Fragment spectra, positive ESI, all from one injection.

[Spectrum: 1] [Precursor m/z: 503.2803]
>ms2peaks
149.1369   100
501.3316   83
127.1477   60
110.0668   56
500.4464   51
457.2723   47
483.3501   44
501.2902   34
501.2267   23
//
Mass differences fit CH2O2 to 457.2723. Fragments with one fitting formula: 127.1477 C9H19+. Observed at 9.7 min.

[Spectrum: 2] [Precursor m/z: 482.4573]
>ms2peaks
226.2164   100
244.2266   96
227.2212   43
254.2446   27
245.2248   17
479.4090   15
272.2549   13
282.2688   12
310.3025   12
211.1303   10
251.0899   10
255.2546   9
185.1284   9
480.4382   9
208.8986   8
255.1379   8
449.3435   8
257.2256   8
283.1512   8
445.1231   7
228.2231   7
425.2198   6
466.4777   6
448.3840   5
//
C30H60NO3+; most likely C30H59NO3 as [M+H]+. No structure assigned. Class: Fatty Acyls. A better scan would help confirm this. Observed at 9.7 min.
Peak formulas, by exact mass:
- 257.2256 = C19H29+
- 245.2248 = C18H29+
- 244.2266 = C14H30NO2+
- 226.2164 = C14H28NO+

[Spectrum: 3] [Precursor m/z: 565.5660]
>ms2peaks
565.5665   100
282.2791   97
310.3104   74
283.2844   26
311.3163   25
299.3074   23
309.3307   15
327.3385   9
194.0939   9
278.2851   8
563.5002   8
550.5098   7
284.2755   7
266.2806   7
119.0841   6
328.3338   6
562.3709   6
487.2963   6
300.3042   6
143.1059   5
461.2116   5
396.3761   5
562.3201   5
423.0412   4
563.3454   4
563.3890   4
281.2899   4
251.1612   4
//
Likely N-[2-(hexadecanoylamino)ethyl]octadecanamide, CCCCCCCCCCCCCCCCCC(=O)NCCNC(=O)CCCCCCCCCCCCCCC or a close isomer (C36H72N2O2, [M+H]+). Class: Fatty Acyls. Observed at 9.8 min.
Peak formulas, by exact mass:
- 565.5665 = C36H73N2O2+ (precursor)
- 327.3385 = C20H43N2O+
- 310.3104 = C20H40NO+
- 299.3074 = C18H39N2O+
- 282.2791 = C18H36NO+
- 278.2851 = C19H36N+
- 143.1059 = C8H15O2+
- 119.0841 = C9H11+
Possible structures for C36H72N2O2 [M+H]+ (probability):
- N-[2-(hexadecanoylamino)ethyl]octadecanamide, CCCCCCCCCCCCCCCCCC(=O)NCCNC(=O)CCCCCCCCCCCCCCC (0.75)
- something else (0.25)

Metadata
Organism or sample type: Homo sapiens
MS platform: maXis
Preparation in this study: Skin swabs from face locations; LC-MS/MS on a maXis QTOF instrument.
Treatment: Colgate facial cleanser
Time: day 14, 88 hours after use
Material: facial skin swab
Study: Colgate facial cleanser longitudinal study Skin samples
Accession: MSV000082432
